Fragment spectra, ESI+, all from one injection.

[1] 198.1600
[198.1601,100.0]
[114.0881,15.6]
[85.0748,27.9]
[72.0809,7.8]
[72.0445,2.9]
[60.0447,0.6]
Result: Best ion formula, uncertain: C10H20N3O+. This ion alone may not settle the call. (p = 0.85). Eluted at 2.0 min.
Peak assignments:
- 198.1601: precursor
- 85.0748: C4H9N2+
- 72.0809: C4H10N+
- 72.0445: C3H6NO+

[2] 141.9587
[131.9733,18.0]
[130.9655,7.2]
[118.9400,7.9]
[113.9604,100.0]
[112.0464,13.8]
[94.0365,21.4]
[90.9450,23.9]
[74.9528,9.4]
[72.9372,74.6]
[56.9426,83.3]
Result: Reads as inorganic or metal-containing ion. (p = 0.80). Eluted at 1.9 min.

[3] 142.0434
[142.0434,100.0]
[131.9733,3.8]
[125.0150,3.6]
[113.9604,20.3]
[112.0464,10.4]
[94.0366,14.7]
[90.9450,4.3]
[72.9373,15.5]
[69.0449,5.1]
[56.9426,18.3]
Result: Small ions: 69.0449 C3H5N2+. Eluted at 1.8 min.

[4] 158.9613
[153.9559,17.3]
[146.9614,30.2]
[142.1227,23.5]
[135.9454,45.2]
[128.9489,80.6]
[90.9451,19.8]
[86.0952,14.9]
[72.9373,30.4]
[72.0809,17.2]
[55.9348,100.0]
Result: Reads as inorganic or metal-containing ion. (p = 0.80). Eluted at 2.0 min.

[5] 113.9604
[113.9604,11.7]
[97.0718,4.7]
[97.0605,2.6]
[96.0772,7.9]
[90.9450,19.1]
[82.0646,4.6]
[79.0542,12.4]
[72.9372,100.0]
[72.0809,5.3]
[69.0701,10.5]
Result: No confident match or formula. Eluted at 1.8 min.

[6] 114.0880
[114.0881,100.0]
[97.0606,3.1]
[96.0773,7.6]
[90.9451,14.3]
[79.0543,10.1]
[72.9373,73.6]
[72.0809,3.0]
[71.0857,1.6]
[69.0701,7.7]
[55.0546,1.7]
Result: Losses from the precursor: H2O to 96.0773. Eluted at 1.9 min.

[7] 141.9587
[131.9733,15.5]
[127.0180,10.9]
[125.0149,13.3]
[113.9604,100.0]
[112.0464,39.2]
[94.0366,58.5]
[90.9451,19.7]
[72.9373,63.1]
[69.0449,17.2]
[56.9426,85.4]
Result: Reads as inorganic or metal-containing ion. (p = 0.80). Eluted at 1.8 min.

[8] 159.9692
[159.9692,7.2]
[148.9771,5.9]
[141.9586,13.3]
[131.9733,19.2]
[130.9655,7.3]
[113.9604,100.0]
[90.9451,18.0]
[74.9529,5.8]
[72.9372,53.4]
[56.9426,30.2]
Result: Reads as inorganic or metal-containing ion. (p = 0.80). Eluted at 1.9 min.

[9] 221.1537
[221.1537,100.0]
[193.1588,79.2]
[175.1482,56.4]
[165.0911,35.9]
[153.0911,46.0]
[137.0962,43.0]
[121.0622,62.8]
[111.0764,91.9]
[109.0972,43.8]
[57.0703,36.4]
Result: Likely formula C14H20O2 ([M+H]+, ion C14H21O2+). (p = 0.79). Eluted at 1.9 min.
Peak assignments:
- 221.1537: precursor
- 193.1588: C13H21O+ loss of CO
- 175.1482: C13H19+ loss of CH2O2
- 165.0911: C10H13O2+ loss of C4H8
- 153.0911: C9H13O2+ loss of C5H8
- 137.0962: C9H13O+ loss of C5H8O
- 57.0703: C4H9+
Possible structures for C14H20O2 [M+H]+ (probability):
- 2,6-Di-tert-butyl-1,4-benzoquinone, CC(C)(C)C1=CC(=O)C=C(C(C)(C)C)C1=O 0.22
- 3,5-Di-tert-butyl-o-benzoquinone, CC(C)(C)C1=CC(=O)C(=O)C(C(C)(C)C)=C1 0.07
- CC(C)(C)C1=CC(=O)C(C(C)(C)C)=CC1=O 0.05
- something else 0.66

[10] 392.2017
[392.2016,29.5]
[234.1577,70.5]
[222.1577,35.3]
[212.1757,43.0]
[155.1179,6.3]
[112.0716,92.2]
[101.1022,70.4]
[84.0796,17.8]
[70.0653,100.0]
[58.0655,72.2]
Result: Small ions: 70.0653 C4H8N+. Commonly read as 70.0653 (proline immonium), though other structures fit. Eluted at 2.0 min.

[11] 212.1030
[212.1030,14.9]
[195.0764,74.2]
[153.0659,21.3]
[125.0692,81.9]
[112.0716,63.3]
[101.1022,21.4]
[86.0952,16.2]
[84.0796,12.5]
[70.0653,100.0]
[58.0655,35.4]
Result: Likely formula C9H13N3O3 ([M+H]+, ion C9H14N3O3+). Class: Carboxylic acids and derivatives. A better scan would help confirm this. (p = 0.91). Eluted at 2.0 min.
Peak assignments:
- 212.1030: precursor
- 195.0764: C9H11N2O3+ loss of NH3
- 153.0659: C7H9N2O2+ loss of C2H5NO
- 86.0952: C5H12N+
- 84.0796: C5H10N+
- 70.0653: C4H8N+
- 58.0655: C3H8N+
Possible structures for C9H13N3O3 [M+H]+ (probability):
- NC(=O)CC1NC(=O)C2CCCN2C1=O (in silico) 0.10
- something else 0.90

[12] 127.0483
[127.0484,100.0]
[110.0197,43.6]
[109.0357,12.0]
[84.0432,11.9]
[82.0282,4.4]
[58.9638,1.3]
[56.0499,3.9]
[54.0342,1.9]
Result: Losses from the precursor: HNCO to 84.0432. Small ions: 82.0282 C4H4NO+. Eluted at 2.0 min.

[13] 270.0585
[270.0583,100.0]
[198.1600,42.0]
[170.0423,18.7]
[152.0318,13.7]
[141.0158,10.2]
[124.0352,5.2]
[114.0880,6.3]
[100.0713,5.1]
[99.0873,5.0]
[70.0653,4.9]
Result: Ion formula C9H13NNaO7+; adduct and structure open. Eluted at 1.8 min.

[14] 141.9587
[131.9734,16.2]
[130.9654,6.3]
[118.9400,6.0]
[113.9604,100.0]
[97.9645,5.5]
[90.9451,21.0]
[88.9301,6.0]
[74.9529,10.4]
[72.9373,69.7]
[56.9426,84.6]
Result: Reads as inorganic or metal-containing ion. (p = 0.80). Eluted at 2.0 min.

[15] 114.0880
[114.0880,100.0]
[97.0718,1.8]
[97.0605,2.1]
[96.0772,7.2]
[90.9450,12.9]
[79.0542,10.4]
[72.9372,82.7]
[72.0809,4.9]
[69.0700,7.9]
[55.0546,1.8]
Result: No confident match or formula. Eluted at 1.8 min.

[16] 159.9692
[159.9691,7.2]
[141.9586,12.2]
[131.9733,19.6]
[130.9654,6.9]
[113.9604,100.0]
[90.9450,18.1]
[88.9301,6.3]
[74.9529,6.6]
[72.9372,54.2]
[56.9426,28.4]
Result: Reads as inorganic or metal-containing ion. (p = 0.80). Eluted at 1.9 min.

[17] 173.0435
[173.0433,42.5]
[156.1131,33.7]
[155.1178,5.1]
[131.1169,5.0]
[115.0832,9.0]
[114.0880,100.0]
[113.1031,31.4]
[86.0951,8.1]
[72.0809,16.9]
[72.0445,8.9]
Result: Unknown. Eluted at 1.7 min.

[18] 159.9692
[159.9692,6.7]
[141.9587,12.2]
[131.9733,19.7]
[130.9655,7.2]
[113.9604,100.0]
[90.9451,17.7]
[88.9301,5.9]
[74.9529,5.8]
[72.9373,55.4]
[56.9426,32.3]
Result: Reads as inorganic or metal-containing ion. (p = 0.80). Eluted at 1.8 min.

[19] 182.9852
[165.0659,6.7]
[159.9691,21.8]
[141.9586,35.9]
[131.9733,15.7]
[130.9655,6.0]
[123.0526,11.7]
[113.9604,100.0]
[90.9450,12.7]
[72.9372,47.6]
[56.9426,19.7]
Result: Reads as inorganic or metal-containing ion. (p = 0.80). Eluted at 1.8 min.

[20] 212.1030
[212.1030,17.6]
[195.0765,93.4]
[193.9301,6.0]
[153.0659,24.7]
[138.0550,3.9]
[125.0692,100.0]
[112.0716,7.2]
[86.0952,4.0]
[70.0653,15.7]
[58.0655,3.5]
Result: Ion formula C9H14N3O3+; adduct and structure open. This ion alone may not settle the call. (p = 0.96). Eluted at 1.9 min.
Peak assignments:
- 212.1030: precursor
- 195.0765: C9H11N2O3+ loss of NH3
- 153.0659: C7H9N2O2+ loss of C2H5NO
- 86.0952: C5H12N+
- 70.0653: C4H8N+

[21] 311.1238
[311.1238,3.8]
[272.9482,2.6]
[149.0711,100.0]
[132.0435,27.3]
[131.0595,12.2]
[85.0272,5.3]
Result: Likely formula C14H18N2O6 ([M+H]+, ion C14H19N2O6+). (p = 0.86). Eluted at 2.0 min.
Peak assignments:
- 311.1238: precursor
- 149.0711: C8H9N2O+
- 132.0435: C8H6NO+
- 131.0595: C8H7N2+
- 85.0272: C4H5O2+

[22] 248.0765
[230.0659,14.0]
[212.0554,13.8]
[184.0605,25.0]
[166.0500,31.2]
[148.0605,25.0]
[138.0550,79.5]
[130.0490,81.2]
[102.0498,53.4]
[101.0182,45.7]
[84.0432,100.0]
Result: [M+H]+ of C9H13NO7; best candidate, uncertain: N(2)-Succinylglutamate, O=C(O)CCC(=O)NC(CCC(=O)O)C(=O)O. Class: Carboxylic acids and derivatives. (p = 0.64). Eluted at 1.8 min.
Peak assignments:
- 230.0659: C9H12NO6+ loss of H2O
- 212.0554: C9H10NO5+ loss of 2 H2O
- 184.0605: C8H10NO4+ loss of CH2O2 + H2O
- 166.0500: C8H8NO3+ loss of CH6O4
- 148.0605: C5H10NO4+
- 138.0550: C7H8NO2+
- 130.0490: C5H8NO3+
- 84.0432: C4H6NO+
Possible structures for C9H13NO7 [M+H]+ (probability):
- N(2)-Succinylglutamate, O=C(O)CCC(=O)NC(CCC(=O)O)C(=O)O 0.64
- something else 0.36

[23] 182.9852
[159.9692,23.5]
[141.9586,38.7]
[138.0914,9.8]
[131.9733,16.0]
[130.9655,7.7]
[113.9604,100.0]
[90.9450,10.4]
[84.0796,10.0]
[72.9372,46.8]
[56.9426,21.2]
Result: Reads as inorganic or metal-containing ion. (p = 0.80). Eluted at 1.9 min.

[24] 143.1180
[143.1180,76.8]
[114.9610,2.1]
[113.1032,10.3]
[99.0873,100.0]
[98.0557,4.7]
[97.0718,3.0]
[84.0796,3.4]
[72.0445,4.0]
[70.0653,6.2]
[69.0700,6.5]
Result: Best ion formula, uncertain: C7H15N2O+. Much of the strong signal is not assigned to this ion. Eluted at 1.8 min.

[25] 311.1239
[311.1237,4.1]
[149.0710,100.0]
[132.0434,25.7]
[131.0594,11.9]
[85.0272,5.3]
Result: Likely formula C14H18N2O6 ([M+H]+, ion C14H19N2O6+). (p = 0.86). Eluted at 1.9 min.
Peak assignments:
- 311.1237: precursor
- 149.0710: C8H9N2O+
- 132.0434: C8H6NO+
- 131.0594: C8H7N2+
- 85.0272: C4H5O2+

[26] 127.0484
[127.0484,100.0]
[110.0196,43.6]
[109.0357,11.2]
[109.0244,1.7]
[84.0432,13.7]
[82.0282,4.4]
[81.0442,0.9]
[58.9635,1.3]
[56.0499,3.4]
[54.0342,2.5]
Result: Losses from the precursor: HNCO to 84.0432. Small ions: 82.0282 C4H4NO+. Eluted at 1.9 min.

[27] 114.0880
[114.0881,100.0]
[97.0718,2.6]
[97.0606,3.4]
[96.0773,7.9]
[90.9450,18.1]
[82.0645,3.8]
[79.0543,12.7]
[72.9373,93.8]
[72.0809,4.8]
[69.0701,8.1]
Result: Unassigned. Eluted at 1.8 min.

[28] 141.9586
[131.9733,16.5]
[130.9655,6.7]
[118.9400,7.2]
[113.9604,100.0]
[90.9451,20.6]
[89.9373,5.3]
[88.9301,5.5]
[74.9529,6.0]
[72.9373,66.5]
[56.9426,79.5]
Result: Reads as inorganic or metal-containing ion. (p = 0.80). Eluted at 1.8 min.

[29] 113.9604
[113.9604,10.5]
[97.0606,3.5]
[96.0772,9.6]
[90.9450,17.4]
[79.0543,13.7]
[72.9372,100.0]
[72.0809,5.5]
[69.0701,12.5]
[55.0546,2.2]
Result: No confident match or formula. Eluted at 1.9 min.

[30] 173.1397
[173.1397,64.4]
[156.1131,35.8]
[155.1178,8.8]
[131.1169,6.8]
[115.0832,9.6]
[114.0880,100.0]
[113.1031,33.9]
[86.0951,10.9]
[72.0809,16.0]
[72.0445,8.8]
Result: Best ion formula, uncertain: C7H17N4O+. This ion alone may not settle the call. Eluted at 1.9 min.

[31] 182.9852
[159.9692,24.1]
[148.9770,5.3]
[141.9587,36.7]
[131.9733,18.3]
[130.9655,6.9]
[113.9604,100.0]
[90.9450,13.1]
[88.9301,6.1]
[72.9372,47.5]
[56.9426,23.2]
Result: Reads as inorganic or metal-containing ion. (p = 0.80). Eluted at 2.0 min.

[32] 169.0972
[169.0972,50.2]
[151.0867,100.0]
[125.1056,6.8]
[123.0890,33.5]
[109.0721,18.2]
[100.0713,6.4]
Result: Likely formula C8H12N2O2 ([M+H]+, ion C8H13N2O2+). Class: Azoles. A better scan would help confirm this. (p = 0.93). Eluted at 1.8 min.
Peak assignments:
- 169.0972: precursor
- 151.0867: C8H11N2O+ loss of H2O

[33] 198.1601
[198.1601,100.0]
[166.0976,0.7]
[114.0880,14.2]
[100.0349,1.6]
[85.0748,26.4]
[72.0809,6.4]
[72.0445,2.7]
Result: Best ion formula, uncertain: C10H20N3O+. This ion alone may not settle the call. (p = 0.88). Eluted at 1.9 min.
Peak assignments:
- 198.1601: precursor
- 85.0748: C4H9N2+
- 72.0809: C4H10N+
- 72.0445: C3H6NO+

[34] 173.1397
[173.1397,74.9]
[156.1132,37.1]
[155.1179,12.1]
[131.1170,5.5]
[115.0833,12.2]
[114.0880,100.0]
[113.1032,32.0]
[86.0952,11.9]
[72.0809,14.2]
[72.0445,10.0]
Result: Best ion formula, uncertain: C7H17N4O+. This spectrum alone may not be enough to confirm it. Eluted at 1.8 min.

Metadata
Sample origin: Caenorhabditis elegans
Acquired on: Q Exactive HF
Preparation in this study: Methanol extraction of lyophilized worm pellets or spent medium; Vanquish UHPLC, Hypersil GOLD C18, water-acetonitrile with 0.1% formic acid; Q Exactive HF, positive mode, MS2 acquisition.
Material: spent medium (exo-metabolome)
Genotype: cest-33 mutant
Method: positive ion mode
Project: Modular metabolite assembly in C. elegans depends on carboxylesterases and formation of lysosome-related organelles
